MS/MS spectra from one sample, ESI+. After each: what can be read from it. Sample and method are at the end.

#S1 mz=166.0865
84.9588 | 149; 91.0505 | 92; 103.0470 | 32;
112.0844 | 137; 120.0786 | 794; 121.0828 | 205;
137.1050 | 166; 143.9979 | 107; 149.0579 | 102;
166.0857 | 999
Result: Tentative composition C9H12NO2+. May be an in-source fragment. RT = 74 s

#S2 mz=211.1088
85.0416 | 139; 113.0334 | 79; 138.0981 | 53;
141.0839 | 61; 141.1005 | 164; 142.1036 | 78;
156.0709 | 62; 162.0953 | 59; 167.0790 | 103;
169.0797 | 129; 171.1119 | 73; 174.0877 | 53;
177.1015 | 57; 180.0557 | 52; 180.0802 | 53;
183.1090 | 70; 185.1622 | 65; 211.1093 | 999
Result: Tentative composition C10H15N2O3+. A better scan would help confirm this. RT = 76 s

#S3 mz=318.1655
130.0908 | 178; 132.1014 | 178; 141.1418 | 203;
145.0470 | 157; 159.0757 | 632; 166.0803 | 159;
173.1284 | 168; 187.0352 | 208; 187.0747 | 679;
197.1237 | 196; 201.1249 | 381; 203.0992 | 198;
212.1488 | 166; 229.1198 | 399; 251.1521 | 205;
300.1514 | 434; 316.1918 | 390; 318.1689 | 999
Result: Tentative composition C13H24N3O6+. A better scan would help confirm this. Confidence 0.74. RT = 72 s.
Candidates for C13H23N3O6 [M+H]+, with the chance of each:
Glu-Gly-Ile, CCC(C)C(NC(=O)CNC(=O)C(N)CCC(=O)O)C(=O)O 0.11
Glu-Gly-Leu, CC(C)CC(NC(=O)CNC(=O)C(N)CCC(=O)O)C(=O)O 0.03
not listed 0.86
Peak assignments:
318.1689 precursor
300.1514 C13H22N3O5+
229.1198 C10H17N2O4+
201.1249 C9H17N2O3+
187.0747 C12H11O2+
187.0352 C6H7N2O5+
173.1284 C8H17N2O2+
166.0803 C4H12N3O4+
159.0757 C6H11N2O3+
132.1014 C6H14NO2+

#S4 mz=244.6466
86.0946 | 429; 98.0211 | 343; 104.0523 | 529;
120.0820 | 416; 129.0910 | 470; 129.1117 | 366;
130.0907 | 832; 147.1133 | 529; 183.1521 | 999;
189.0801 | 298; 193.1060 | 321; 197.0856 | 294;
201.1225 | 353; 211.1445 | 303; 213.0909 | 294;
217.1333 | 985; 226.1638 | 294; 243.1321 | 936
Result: No annotation. RT = 71 s

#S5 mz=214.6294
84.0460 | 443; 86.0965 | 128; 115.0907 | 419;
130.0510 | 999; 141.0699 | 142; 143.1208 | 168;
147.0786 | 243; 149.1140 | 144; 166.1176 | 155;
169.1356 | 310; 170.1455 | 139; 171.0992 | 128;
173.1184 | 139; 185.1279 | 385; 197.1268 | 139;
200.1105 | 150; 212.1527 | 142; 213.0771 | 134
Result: Unassigned. RT = 74 s

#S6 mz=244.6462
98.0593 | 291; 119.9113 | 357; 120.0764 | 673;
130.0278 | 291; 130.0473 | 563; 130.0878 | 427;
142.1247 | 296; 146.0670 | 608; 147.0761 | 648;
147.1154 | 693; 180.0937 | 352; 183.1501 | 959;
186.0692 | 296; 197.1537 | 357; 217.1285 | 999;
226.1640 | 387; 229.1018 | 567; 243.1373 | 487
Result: No confident match or formula. RT = 72 s

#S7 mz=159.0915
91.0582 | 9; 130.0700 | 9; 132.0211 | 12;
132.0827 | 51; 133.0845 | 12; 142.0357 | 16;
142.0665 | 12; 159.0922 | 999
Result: The ion is C10H11N2+. A better scan would help confirm this. RT = 65 s

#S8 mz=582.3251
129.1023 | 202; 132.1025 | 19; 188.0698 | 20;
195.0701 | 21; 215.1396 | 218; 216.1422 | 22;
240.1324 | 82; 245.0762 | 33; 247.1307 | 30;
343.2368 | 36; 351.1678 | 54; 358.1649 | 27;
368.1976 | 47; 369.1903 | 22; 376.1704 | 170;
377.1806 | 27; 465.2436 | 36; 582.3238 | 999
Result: Ion C26H44N7O8+, likely [M+H]+ of C26H43N7O8; structure open. Confidence 0.83. RT = 65 s.
Candidates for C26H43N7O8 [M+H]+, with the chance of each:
CC(C)C(NC(=O)C1CCCN1C(=O)C(CCCCN)NC(=O)C(CCC(N)=O)NC(=O)C1CCC(=O)N1)C(=O)O (in silico) 0.15
not listed 0.85
Peak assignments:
582.3238 precursor
351.1678 C16H23N4O5+
215.1396 C10H19N2O3+
132.1025 C6H14NO2+
129.1023 C6H13N2O+

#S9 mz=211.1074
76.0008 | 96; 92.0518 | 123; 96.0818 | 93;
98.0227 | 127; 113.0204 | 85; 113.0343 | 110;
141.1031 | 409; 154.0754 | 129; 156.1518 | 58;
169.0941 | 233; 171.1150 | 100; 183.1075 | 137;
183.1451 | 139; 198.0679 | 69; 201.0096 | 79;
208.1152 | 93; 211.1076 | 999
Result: Tentative composition C10H15N2O3+. A better scan would help confirm this. RT = 75 s

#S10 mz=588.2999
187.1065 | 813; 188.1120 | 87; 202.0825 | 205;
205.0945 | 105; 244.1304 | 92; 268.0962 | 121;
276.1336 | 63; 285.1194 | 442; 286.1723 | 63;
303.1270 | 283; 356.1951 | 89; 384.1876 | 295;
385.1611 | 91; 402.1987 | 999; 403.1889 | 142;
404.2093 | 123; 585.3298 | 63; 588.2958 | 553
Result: Tentative composition C24H42N7O10+. Confidence 0.78. RT = 73 s.
Peak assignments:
588.2958 precursor
276.1336 C14H18N3O3+
187.1065 C8H15N2O3+

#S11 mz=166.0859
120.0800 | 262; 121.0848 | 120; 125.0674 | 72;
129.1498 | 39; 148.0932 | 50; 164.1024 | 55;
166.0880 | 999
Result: The ion is C9H12NO2+. May be an in-source fragment. RT = 76 s

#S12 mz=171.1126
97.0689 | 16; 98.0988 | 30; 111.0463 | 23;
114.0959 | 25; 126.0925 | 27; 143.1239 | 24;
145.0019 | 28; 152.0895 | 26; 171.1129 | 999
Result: The ion is C8H15N2O2+. A better scan would help confirm this. RT = 71 s

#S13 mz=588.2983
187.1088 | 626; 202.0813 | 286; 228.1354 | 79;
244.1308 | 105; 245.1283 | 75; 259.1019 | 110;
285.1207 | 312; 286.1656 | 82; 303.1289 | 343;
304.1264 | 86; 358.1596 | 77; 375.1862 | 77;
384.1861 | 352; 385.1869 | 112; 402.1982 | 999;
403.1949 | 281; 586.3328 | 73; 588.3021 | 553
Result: Tentative composition C24H42N7O10+. Confidence 0.78. RT = 74 s.
Peak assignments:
588.3021 precursor
245.1283 C14H17N2O2+
187.1088 C8H15N2O3+

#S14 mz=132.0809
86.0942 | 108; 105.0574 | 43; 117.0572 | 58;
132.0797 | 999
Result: The ion is C9H10N+. A better scan would help confirm this. RT = 67 s

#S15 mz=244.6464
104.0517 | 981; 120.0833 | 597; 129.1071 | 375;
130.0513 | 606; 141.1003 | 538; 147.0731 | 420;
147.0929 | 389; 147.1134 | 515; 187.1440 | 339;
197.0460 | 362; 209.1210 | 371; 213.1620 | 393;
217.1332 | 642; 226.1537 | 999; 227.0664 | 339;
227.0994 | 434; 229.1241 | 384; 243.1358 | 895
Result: Unknown. RT = 69 s

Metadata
Species: Staphylococcus pasteuri
Instrument: maXis
Material: bacterial culture supernatant extract
Medium: Tryptic Soy Broth
Setting: healthy human skin isolate
Extract: methanol
Dataset: Staphylococcus healthy skin isolates
Accession: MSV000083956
